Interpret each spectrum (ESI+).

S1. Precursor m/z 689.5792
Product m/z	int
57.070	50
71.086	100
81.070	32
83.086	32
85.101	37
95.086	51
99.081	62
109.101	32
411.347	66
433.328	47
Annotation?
By mass alone: 95.086 C7H11+, 85.101 C6H13+, 83.086 C6H11+, 71.086 C5H11+, 57.070 C4H9+. No confident formula. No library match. Observed at 5.8 min.

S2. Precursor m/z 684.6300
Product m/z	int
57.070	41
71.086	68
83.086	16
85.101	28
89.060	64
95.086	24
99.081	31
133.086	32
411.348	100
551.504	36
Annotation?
By mass alone: 95.086 C7H11+, 89.060 C4H9O2+, 85.101 C6H13+, 71.086 C5H11+, 57.070 C4H9+. Commonly read as 89.060 (polyethylene glycol unit), though other structures fit. No confident formula. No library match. Observed at 6.0 min.

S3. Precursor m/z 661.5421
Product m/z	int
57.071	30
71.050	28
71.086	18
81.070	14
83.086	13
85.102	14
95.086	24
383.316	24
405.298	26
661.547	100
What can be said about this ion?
By mass alone: 95.086 C7H11+, 85.102 C6H13+, 81.070 C6H9+, 71.086 C5H11+, 57.071 C4H9+. Formula candidates: C41H73O6+ (93% of fragment height). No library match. Observed at 5.9 min.

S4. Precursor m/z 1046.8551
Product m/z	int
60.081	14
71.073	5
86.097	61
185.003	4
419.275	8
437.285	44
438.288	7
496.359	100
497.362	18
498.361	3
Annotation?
Likely formula C32H54N2O3 ([2M+NH4]+, ion C64H112N5O6+). Likely class: Indoles and derivatives. This ion alone may not settle the call. Confidence 0.81. Observed at 6.0 min.

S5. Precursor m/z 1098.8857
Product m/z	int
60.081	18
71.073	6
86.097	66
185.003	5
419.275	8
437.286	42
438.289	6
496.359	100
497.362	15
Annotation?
By mass alone: 86.097 C5H12N+, 60.081 C3H10N+. No confident formula. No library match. Observed at 5.7 min.

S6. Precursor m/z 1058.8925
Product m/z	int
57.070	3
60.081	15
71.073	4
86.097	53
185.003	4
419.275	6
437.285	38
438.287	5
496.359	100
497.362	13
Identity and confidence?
Tentative composition C58H124NO14+. This ion alone may not settle the call. Observed at 5.9 min.

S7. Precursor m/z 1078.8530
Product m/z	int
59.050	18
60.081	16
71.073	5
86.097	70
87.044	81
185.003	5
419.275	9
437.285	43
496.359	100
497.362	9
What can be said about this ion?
By mass alone: 87.044 C4H7O2+, 86.097 C5H12N+, 60.081 C3H10N+, 59.050 C3H7O+. No confident formula. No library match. Observed at 5.8 min.

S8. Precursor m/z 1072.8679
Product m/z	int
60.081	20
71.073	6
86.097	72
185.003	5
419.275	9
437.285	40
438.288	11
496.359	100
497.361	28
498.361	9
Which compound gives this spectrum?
By mass alone: 86.097 C5H12N+, 60.081 C3H10N+. No confident formula. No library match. Observed at 5.9 min.

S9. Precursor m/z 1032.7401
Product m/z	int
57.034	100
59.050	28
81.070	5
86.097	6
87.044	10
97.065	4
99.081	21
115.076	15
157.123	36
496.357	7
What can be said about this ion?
By mass alone: 87.044 C4H7O2+, 86.097 C5H12N+, 81.070 C6H9+, 59.050 C3H7O+, 57.034 C3H5O+. No confident formula. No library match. Observed at 5.9 min.

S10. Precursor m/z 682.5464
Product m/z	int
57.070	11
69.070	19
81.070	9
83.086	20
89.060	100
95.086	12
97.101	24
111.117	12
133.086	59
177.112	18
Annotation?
Fragments: 111.117 C8H15+, 97.101 C7H13+, 95.086 C7H11+, 83.086 C6H11+, 69.070 C5H9+, 57.070 C4H9+. Tentatively CCCCCCCCC=CCCCCCCCCOCCOCCOCCOCCOCCOCCOCCOCCOCCO or a related isomer (C36H72O10, [M+NH4]+). Likely class: Organooxygen compounds. Confidence 0.59. Observed at 5.7 min.
Candidates for C36H72O10 [M+NH4]+, with the chance of each: CCCCCCCCC=CCCCCCCCCOCCOCCOCCOCCOCCOCCOCCOCCOCCO (0.59) | other (0.41)

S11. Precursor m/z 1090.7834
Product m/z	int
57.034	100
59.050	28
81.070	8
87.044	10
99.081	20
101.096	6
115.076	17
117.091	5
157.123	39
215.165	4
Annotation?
By mass alone: 87.044 C4H7O2+, 81.070 C6H9+, 59.050 C3H7O+, 57.034 C3H5O+. No confident formula. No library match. Observed at 5.9 min.

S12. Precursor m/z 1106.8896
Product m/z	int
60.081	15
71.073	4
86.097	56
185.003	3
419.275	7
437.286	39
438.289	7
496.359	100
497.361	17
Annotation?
By mass alone: 86.097 C5H12N+, 60.081 C3H10N+. No confident formula. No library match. Observed at 5.9 min.

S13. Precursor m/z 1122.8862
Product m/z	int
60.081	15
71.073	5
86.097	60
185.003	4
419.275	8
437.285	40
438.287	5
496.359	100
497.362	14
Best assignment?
Likely formula C29H60O9 ([2M+NH4]+, ion C58H124NO18+). This ion alone may not settle the call. Confidence 0.82. Observed at 5.7 min.

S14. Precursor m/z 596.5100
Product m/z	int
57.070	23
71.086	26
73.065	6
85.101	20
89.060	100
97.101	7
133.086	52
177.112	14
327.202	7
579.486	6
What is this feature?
Fragment formulas: 71.086 C5H11+, 57.070 C4H9+. Tentatively CCCCCCCCCCCCCCCCCCOCCOCCOCCOCCOCCOCCOCCO or a related isomer (C32H66O8, [M+NH4]+). Likely class: Organooxygen compounds. Confidence 0.51. Observed at 6.0 min.
Candidates for C32H66O8 [M+NH4]+, with the chance of each: CCCCCCCCCCCCCCCCCCOCCOCCOCCOCCOCCOCCOCCO (0.51) | other (0.49)

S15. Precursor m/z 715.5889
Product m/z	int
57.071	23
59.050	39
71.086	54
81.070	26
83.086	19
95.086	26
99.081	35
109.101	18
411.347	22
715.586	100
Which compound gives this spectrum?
Peaks explained: 99.081 C6H11O+, 71.086 C5H11+, 59.050 C3H7O+. Likely formula C43H80O6 ([M+Na]+, ion C43H80NaO6+). Likely class: Glycerolipids. Confidence 0.94. Observed at 5.9 min.

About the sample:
Acquired on: Q Exactive
Study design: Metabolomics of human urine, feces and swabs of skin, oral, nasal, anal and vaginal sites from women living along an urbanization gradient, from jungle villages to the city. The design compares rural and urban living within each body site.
Method: C18 positive ESI, Q Exactive
Run type: blank
Study: Amerindians UrbanizationGradient
